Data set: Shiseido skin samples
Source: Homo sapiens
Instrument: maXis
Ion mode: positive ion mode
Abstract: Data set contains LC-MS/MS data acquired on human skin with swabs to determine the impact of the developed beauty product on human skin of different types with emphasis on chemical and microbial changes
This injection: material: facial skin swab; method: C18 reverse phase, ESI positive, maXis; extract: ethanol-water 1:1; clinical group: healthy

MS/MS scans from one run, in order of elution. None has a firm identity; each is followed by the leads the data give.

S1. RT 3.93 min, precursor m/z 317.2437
m/z 198.1854  100 [C12H24NO+ loss of C4H9NO3]; 199.1879  11; 317.2438  67 [precursor].
Assignment: [M+H]+ of C16H32N2O4, probably 2-[2-(decanoylamino)ethyl-(2-hydroxyethyl)amino]acetic acid, CCCCCCCCCC(=O)NCCN(CCO)CC(=O)O. Class: Carboxylic acids and derivatives.
Structure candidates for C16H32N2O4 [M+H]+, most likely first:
2-[2-(decanoylamino)ethyl-(2-hydroxyethyl)amino]acetic acid, CCCCCCCCCC(=O)NCCN(CCO)CC(=O)O, p=77%
none of these, p=23%

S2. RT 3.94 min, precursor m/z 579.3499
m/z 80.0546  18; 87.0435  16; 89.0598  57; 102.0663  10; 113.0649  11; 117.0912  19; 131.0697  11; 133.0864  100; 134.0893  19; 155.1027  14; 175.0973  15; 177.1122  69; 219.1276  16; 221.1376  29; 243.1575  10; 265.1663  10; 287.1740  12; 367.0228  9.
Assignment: Fragments with one fitting formula: 89.0598 C4H9O2+, 87.0435 C4H7O2+. Often a marker: 89.0598 (polyethylene glycol unit); isomers are possible.

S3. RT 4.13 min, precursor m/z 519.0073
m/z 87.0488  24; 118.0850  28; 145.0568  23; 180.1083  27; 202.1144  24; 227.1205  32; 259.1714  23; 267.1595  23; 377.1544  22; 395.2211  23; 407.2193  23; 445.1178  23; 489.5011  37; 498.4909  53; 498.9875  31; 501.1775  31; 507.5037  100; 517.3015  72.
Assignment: Fragments with one fitting formula: 118.0850 C5H12NO2+.

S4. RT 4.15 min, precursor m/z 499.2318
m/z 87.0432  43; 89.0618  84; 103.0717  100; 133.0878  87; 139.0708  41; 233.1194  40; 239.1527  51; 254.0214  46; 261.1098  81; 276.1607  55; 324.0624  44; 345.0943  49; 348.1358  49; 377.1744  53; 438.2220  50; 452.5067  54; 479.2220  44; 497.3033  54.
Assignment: Best ion formula, uncertain: C26H36NaO8+. This scan alone may not settle the call.

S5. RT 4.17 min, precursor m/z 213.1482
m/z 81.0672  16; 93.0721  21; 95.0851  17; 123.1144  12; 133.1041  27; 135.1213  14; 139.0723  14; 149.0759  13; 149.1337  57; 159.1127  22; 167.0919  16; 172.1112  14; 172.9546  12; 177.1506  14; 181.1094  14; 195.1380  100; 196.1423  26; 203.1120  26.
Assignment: C12H21O3+; most likely C12H20O3 as [M+H]+. No structure assigned.

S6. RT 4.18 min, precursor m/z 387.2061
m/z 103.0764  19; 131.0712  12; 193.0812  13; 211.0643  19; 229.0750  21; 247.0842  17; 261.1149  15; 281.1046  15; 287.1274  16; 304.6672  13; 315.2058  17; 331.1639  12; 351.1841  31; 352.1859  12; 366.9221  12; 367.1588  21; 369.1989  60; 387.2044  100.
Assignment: Formula candidates: C17H31N4O4S+ 0.09. Precursor loses 2 H2O to 351.1841.

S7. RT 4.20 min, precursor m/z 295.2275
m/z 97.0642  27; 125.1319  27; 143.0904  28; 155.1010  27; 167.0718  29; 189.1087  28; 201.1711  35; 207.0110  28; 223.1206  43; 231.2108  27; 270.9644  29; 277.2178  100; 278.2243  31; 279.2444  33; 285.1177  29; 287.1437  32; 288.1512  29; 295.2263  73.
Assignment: Ion formula C18H31O3+; adduct and structure open. Much of the strong signal is not assigned to this ion.

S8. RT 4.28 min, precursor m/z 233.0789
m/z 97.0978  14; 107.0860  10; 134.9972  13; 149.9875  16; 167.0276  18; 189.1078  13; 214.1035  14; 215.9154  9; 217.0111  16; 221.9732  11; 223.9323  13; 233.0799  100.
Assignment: Best ion formula, uncertain: C11H14NaO4+. Much of the strong signal is not assigned to this ion.

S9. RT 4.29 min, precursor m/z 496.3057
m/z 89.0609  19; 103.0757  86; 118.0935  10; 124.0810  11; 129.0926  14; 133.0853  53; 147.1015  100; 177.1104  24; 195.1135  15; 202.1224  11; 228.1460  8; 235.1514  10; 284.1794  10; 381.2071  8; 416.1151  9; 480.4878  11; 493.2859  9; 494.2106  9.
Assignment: Fragments with one fitting formula: 89.0609 C4H9O2+. Often a marker: 89.0609 (polyethylene glycol unit); isomers are possible.

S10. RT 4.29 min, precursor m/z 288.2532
m/z 91.0547  19 [C7H7+ loss of C9H27NO3]; 106.0662  36 [C7H8N+ loss of C9H26O3]; 175.0142  25; 176.1559  19; 197.0535  16; 213.1858  17 [C13H25O2+ loss of C3H9NO]; 216.9407  10; 222.2190  14; 225.1528  13; 234.2093  14 [C12H28NO3+ loss of C4H6]; 243.1339  15; 250.2115  20; 251.0834  18; 252.2325  100 [C16H30NO+ loss of 2 H2O]; 253.2372  25; 264.9154  16; 279.1587  25; 288.2560  34 [precursor].
Assignment: Best ion formula, uncertain: C16H34NO3+. This scan alone may not settle the call.

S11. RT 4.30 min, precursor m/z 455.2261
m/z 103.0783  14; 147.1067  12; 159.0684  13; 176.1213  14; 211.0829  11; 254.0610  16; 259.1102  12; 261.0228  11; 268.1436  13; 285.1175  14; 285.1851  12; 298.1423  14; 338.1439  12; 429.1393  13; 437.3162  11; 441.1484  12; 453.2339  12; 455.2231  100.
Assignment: Best ion formula, uncertain: C21H36NaO9+. Another ion of the same compound would help confirm this.

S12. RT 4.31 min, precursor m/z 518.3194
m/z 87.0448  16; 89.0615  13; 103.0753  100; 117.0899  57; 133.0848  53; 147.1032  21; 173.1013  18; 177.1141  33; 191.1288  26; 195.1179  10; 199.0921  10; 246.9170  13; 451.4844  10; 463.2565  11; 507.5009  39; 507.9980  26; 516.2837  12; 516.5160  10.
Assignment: Fragments with one fitting formula: 89.0615 C4H9O2+, 87.0448 C4H7O2+.

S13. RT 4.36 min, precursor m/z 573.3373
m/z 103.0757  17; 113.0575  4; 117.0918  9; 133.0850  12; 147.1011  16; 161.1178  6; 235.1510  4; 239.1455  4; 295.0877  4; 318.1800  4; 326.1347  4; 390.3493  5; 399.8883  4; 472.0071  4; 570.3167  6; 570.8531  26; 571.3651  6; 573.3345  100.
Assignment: Not annotated.

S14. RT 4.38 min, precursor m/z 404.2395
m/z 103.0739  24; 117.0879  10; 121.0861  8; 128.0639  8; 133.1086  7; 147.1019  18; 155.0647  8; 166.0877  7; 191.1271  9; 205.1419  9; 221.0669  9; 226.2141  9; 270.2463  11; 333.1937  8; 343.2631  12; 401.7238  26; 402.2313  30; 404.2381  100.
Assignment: Unknown.

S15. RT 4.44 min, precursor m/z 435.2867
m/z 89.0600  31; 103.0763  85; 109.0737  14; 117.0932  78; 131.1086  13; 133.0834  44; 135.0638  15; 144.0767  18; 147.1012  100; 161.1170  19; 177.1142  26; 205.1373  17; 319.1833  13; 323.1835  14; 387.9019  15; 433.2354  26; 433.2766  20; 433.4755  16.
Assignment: Fragments with one fitting formula: 131.1086 C7H15O2+, 89.0600 C4H9O2+. Often a marker: 89.0600 (polyethylene glycol unit); isomers are possible.
